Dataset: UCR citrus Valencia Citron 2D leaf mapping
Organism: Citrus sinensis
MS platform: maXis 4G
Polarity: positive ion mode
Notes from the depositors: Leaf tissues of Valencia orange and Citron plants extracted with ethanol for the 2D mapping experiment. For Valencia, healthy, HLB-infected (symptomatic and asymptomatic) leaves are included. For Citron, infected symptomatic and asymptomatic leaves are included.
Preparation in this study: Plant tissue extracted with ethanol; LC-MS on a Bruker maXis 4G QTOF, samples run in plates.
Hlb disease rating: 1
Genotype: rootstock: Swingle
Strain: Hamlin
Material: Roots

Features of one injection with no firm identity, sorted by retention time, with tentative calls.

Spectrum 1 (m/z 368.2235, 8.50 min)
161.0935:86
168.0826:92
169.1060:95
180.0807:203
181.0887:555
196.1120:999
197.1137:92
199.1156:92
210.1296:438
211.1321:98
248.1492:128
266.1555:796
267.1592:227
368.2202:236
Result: Ion formula probably C23H30NO3+. A better scan would help confirm this. (p = 0.80).
Assigned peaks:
  180.0807 C13H10N+ loss of C10H20O3
  196.1120 C14H14N+ loss of C9H16O3
  266.1555 C18H20NO+ loss of C5H10O2
  368.2202 C23H30NO3+ precursor

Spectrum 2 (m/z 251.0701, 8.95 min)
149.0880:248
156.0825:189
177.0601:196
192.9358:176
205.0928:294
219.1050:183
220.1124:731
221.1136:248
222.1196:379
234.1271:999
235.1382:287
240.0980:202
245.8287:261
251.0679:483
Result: Ion formula probably C14H12NaO3+. This ion alone may not settle the call.

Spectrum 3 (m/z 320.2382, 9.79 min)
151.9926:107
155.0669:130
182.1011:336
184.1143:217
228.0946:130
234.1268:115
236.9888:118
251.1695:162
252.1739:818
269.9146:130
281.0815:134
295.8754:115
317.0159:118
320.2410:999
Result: Losses from the precursor: C5H8 to 252.1739. Formula: undetermined. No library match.

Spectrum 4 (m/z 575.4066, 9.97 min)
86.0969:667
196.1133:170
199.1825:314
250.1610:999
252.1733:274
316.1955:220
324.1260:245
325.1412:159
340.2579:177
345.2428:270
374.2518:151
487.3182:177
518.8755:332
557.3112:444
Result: Low-mass fragments fit 86.0969 C5H12N+. Formula: undetermined. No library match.

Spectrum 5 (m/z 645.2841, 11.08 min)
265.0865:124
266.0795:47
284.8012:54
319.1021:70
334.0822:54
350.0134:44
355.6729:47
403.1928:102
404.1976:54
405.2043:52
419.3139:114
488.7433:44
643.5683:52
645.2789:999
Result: Ion formula C39H42NaO7+; adduct and structure open. This ion alone may not settle the call.

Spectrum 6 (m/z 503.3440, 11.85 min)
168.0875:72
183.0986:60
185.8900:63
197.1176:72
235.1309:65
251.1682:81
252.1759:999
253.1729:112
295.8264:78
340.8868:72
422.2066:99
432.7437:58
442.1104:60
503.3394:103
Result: Ion formula probably C36H43N2+. (p = 0.58).
Assigned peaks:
  252.1759 C18H22N+
  503.3394 C36H43N2+ precursor

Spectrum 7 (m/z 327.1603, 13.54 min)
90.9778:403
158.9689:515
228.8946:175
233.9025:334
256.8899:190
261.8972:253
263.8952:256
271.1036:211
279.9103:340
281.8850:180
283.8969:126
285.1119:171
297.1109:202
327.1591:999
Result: Ion formula probably C20H23O4+. A better scan would help confirm this. Some main peaks are unassigned, so the spectrum may be mixed.

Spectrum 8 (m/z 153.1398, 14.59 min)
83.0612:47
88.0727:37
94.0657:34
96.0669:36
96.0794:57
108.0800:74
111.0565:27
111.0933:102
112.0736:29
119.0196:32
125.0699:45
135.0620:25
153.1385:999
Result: Ion formula probably C9H17N2+.

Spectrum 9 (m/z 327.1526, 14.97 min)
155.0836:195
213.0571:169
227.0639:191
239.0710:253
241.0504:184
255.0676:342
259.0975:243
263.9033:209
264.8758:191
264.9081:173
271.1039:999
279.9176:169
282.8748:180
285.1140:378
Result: Formula: undetermined. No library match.

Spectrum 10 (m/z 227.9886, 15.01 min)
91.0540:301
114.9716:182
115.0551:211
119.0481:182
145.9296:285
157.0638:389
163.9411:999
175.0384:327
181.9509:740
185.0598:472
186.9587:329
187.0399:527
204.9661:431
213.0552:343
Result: Formula: undetermined. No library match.
